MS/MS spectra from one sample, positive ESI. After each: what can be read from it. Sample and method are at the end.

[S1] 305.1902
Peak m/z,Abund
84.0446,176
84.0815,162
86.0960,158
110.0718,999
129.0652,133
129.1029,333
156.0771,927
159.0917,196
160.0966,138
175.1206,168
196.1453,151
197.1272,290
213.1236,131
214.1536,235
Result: Low-mass fragments fit 129.1029 C6H13N2O+, 86.0960 C5H12N+, 84.0815 C5H10N+, 84.0446 C4H6NO+. Commonly read as 86.0960 (leucine or isoleucine immonium), 84.0815 (lysine or pipecolate immonium), 84.0446 (glutamate or glutamine fragment), though other structures fit. tR 194 s.

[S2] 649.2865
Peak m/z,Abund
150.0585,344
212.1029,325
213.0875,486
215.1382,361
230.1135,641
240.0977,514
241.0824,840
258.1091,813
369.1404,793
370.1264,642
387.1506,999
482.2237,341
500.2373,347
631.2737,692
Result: Ranked ion formulas (unconfirmed): C32H42N4NaO9+ (score 0.18, explains 92%). Precursor loses H2O to 631.2737. tR 197 s.

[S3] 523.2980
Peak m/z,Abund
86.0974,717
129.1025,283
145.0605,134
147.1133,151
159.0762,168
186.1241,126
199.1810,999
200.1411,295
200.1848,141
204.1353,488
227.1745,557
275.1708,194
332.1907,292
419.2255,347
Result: Low-mass fragments fit 159.0762 C6H11N2O3+, 147.1133 C6H15N2O2+, 145.0605 C5H9N2O3+, 129.1025 C6H13N2O+, 86.0974 C5H12N+. Commonly read as 86.0974 (leucine or isoleucine immonium), though other structures fit. tR 197 s.

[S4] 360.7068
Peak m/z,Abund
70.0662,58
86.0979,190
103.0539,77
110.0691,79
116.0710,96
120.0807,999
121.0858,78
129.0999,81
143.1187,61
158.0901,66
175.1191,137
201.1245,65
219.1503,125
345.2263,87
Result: Low-mass fragments fit 143.1187 C7H15N2O+, 120.0807 C8H10N+, 116.0710 C5H10NO2+, 103.0539 C8H7+. Commonly read as 120.0807 (phenylalanine immonium), though other structures fit. tR 198 s.

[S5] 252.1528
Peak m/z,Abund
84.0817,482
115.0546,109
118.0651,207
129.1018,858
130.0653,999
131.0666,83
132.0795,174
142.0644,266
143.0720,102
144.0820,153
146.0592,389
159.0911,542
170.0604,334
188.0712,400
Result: Low-mass fragments fit 118.0651 C8H8N+, 84.0817 C5H10N+. Commonly read as 84.0817 (lysine or pipecolate immonium), though other structures fit. tR 204 s.

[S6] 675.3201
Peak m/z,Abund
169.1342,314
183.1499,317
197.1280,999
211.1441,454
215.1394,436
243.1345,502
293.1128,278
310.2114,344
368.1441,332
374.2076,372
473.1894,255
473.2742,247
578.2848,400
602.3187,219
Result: Ion C28H47N6O13+, likely [M+H]+ of C28H46N6O13; structure open. This scan alone may not settle the call. tR 205 s.
Peak formulas, by exact mass: 169.1342 = C9H17N2O+; 183.1499 = C10H19N2O+; 211.1441 = C11H19N2O2+; 215.1394 = C10H19N2O3+; 243.1345 = C11H19N2O4+; 374.2076 = C20H28N3O4+; 473.1894 = C19H29N4O10+; 602.3187 = C27H46N4O11+•

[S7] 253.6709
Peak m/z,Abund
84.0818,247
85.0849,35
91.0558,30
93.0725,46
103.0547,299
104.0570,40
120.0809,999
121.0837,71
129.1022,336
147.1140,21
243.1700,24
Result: Not annotated. tR 209 s.

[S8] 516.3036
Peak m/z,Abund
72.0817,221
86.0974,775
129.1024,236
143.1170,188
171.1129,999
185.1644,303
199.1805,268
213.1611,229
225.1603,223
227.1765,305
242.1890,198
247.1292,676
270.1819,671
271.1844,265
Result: Ion C23H42N5O8+, likely [M+H]+ of C23H41N5O8; structure open. This scan alone may not settle the call. tR 215 s.
Peak formulas, by exact mass: 72.0817 = C4H10N+; 86.0974 = C5H12N+; 129.1024 = C6H13N2O+; 171.1129 = C8H15N2O2+; 199.1805 = C11H23N2O+; 213.1611 = C11H21N2O2+; 225.1603 = C12H21N2O2+; 227.1765 = C12H23N2O2+; 247.1292 = C10H19N2O5+; 270.1819 = C13H24N3O3+

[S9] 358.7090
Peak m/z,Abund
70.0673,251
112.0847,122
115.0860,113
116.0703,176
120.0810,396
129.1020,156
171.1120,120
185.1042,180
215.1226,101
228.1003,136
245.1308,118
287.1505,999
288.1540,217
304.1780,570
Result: Low-mass fragments fit 120.0810 C8H10N+, 116.0703 C5H10NO2+. Commonly read as 120.0810 (phenylalanine immonium), though other structures fit. tR 223 s.

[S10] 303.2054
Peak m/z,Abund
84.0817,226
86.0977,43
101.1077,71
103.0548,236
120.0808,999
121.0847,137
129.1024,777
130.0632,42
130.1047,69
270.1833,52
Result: Low-mass fragments fit 120.0808 C8H10N+, 103.0548 C8H7+, 101.1077 C5H13N2+, 84.0817 C5H10N+. Commonly read as 120.0808 (phenylalanine immonium), 84.0817 (lysine or pipecolate immonium), though other structures fit. tR 224 s.

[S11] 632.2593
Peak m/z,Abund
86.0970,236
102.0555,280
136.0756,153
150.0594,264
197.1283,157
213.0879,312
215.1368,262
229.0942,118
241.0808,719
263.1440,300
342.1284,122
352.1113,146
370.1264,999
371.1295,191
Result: Low-mass fragments fit 102.0555 C4H8NO2+, 86.0970 C5H12N+. Commonly read as 86.0970 (leucine or isoleucine immonium), though other structures fit. tR 225 s.

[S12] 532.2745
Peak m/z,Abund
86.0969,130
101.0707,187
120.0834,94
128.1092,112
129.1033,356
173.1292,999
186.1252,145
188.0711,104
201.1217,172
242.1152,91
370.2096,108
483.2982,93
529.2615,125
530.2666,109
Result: Low-mass fragments fit 129.1033 C6H13N2O+, 101.0707 C4H9N2O+, 86.0969 C5H12N+. tR 226 s.

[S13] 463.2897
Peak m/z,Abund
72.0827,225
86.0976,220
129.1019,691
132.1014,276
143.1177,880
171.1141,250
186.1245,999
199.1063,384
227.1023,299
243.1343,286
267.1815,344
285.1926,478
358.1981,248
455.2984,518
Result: No annotation. tR 235 s.

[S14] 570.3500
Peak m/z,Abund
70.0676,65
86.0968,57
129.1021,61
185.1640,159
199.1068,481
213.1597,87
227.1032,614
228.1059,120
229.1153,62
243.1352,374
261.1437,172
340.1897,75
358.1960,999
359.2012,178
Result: Composition C27H48N5O8+; not identified further. tR 239 s.
Peak formulas, by exact mass: 86.0968 = C5H12N+; 129.1021 = C6H13N2O+; 199.1068 = C7H13N5O2+•; 213.1597 = C11H21N2O2+; 227.1032 = C10H15N2O4+; 229.1153 = C5H17N4O6+; 243.1352 = C11H19N2O4+

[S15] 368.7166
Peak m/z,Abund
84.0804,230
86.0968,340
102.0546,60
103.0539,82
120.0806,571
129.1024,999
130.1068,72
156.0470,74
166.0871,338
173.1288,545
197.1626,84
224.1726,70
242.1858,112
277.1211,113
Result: Low-mass fragments fit 166.0871 C9H12NO2+, 129.1024 C6H13N2O+, 120.0806 C8H10N+, 103.0539 C8H7+, 102.0546 C4H8NO2+, 86.0968 C5H12N+, 84.0804 C5H10N+. Commonly read as 120.0806 (phenylalanine immonium), 86.0968 (leucine or isoleucine immonium), 84.0804 (lysine or pipecolate immonium), though other structures fit. tR 240 s.

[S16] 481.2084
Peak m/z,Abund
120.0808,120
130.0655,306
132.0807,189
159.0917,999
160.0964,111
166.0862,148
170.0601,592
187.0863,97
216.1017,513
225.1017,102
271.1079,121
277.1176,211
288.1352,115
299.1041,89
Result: Likely NC(Cc1c[nH]c2ccccc12)C(=O)NC(CCC(=O)O)C(=O)NC(Cc1ccccc1)C(=O)O or a close isomer (C25H28N4O6, [M+H]+). tR 247 s.
Peak formulas, by exact mass: 120.0808 = C8H10N+; 130.0655 = C9H8N+; 132.0807 = C9H10N+; 159.0917 = C10H11N2+; 166.0862 = C9H12NO2+; 170.0601 = C11H8NO+; 187.0863 = C11H11N2O+; 216.1017 = C13H14NO2+; 225.1017 = C14H13N2O+; 271.1079 = C15H15N2O3+; 277.1176 = C14H17N2O4+; 288.1352 = C15H18N3O3+; 299.1041 = C16H15N2O4+
Chance of each structure for C25H28N4O6 [M+H]+: NC(Cc1c[nH]c2ccccc12)C(=O)NC(CCC(=O)O)C(=O)NC(Cc1ccccc1)C(=O)O: 76%; something else: 24%

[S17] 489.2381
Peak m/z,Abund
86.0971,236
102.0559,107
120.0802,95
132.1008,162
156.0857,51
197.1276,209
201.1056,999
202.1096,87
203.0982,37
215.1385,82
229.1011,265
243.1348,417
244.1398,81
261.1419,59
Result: Low-mass fragments fit 102.0559 C4H8NO2+, 86.0971 C5H12N+. Commonly read as 86.0971 (leucine or isoleucine immonium), though other structures fit. tR 250 s.

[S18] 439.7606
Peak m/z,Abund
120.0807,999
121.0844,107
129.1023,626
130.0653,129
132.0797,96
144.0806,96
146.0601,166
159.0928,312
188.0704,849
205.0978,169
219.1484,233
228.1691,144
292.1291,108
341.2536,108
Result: Low-mass fragments fit 144.0806 C10H10N+, 130.0653 C9H8N+, 120.0807 C8H10N+. Commonly read as 120.0807 (phenylalanine immonium), though other structures fit. tR 254 s.

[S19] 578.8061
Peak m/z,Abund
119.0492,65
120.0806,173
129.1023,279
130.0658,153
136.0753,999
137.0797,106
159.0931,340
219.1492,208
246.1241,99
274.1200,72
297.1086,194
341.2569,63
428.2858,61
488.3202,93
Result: Low-mass fragments fit 130.0658 C9H8N+, 120.0806 C8H10N+. Commonly read as 130.0658 (indole methylene), 120.0806 (phenylalanine immonium), though other structures fit. tR 256 s.

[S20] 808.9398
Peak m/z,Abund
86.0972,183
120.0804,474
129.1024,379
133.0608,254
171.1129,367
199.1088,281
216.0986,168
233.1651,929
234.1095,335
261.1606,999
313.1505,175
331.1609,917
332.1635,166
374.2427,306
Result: Low-mass fragments fit 120.0804 C8H10N+, 86.0972 C5H12N+. Commonly read as 120.0804 (phenylalanine immonium), 86.0972 (leucine or isoleucine immonium), though other structures fit. tR 295 s.

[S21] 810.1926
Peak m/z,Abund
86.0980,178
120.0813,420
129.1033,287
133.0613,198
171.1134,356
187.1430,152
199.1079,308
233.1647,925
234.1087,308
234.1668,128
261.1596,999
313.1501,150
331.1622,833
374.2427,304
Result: Low-mass fragments fit 171.1134 C8H15N2O2+, 129.1033 C6H13N2O+, 120.0813 C8H10N+. Commonly read as 120.0813 (phenylalanine immonium), though other structures fit. tR 298 s.

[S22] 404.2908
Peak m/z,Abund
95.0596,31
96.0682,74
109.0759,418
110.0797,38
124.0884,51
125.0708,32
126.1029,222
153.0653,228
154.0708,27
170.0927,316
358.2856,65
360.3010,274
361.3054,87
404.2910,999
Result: Ion formula probably C23H38N3O3+. tR 364 s.
Peak formulas, by exact mass: 95.0596 = C5H7N2+; 109.0759 = C6H9N2+; 125.0708 = C6H9N2O+; 126.1029 = C6H12N3+; 153.0653 = C7H9N2O2+; 170.0927 = C7H12N3O2+; 358.2856 = C22H36N3O+ loss of CH2O2; 360.3010 = C22H38N3O+ loss of CO2; 404.2910 = C23H38N3O3+ (precursor)

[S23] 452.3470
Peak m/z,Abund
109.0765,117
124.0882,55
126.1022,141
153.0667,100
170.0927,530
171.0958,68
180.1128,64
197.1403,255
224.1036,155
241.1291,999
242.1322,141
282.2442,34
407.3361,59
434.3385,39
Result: Composition C25H46N3O4+; not identified further. This scan alone may not settle the call. tR 365 s.

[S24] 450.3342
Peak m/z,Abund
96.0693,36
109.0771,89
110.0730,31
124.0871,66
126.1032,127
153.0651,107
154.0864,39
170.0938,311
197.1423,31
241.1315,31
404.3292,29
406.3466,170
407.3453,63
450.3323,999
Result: Low-mass fragments fit 124.0871 C6H10N3+, 109.0771 C6H9N2+. tR 370 s.

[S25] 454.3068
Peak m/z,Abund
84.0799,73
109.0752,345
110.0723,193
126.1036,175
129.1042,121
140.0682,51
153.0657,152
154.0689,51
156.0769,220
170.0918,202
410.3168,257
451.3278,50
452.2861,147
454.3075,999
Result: Precursor loses CO2 to 410.3168. Low-mass fragments fit 156.0769 C6H10N3O2+. tR 381 s.

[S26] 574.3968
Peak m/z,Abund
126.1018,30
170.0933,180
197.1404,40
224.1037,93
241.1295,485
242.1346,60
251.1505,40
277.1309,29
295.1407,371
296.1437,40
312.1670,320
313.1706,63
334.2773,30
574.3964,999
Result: Ion C31H52N5O5+, likely [M+H]+ of C31H51N5O5; structure open. Likely class: Carboxylic acids and derivatives. tR 385 s.
Peak formulas, by exact mass: 170.0933 = C7H12N3O2+; 197.1404 = C9H17N4O+; 224.1037 = C10H14N3O3+; 241.1295 = C10H17N4O3+; 251.1505 = C12H19N4O2+; 277.1309 = C13H17N4O3+; 295.1407 = C13H19N4O4+; 312.1670 = C13H22N5O4+; 574.3964 = C31H52N5O5+ (precursor)
Chance of each structure for C31H51N5O5 [M+H]+: CCCCCC=CCC=CCCCCCCCC(=O)NCCC(=O)NCCC(=O)NC(Cc1cncn1C)C(=O)O (in silico): 21%; something else: 79%

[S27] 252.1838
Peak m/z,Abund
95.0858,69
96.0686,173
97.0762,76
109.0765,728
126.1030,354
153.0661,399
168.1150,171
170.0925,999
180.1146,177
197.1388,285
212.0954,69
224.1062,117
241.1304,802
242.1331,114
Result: Low-mass fragments fit 126.1030 C6H12N3+, 109.0765 C6H9N2+, 97.0762 C5H9N2+. tR 391 s.

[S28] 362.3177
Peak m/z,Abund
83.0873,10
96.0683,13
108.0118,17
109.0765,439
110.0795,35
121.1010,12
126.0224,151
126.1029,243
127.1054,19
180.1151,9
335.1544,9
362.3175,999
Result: Ion C22H40N3O+, likely [M+H]+ of C22H39N3O; structure open. tR 397 s.
Peak formulas, by exact mass: 109.0765 = C6H9N2+; 126.1029 = C6H12N3+; 362.3175 = C22H40N3O+ (precursor)

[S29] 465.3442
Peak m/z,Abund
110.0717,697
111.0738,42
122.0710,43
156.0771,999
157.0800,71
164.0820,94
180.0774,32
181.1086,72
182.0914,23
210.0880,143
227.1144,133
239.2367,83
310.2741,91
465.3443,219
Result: [M+H]+ of C25H44N4O4; a weak lead is CCCCCCCCCCCCCCCC(=O)NCCC(=O)NC(Cc1cnc[nH]1)C(=O)O or something close to it. tR 399 s.
Peak formulas, by exact mass: 110.0717 = C5H8N3+; 122.0710 = C6H8N3+; 156.0771 = C6H10N3O2+; 164.0820 = C8H10N3O+; 181.1086 = C8H13N4O+; 210.0880 = C9H12N3O3+; 227.1144 = C9H15N4O3+; 239.2367 = C16H31O+; 310.2741 = C19H36NO2+; 465.3443 = C25H45N4O4+ (precursor)
Chance of each structure for C25H44N4O4 [M+H]+: CCCCCCCCCCCCCCCC(=O)NCCC(=O)NC(Cc1cnc[nH]1)C(=O)O: 68%; something else: 32%

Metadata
Source given for the study: food metagenome
Mass spectrometer: maXis
Method: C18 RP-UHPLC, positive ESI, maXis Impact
Extract: ethanol-water (19:1)
Strain: Empire brand, raised without antibiotics
Material: ground meat
Title: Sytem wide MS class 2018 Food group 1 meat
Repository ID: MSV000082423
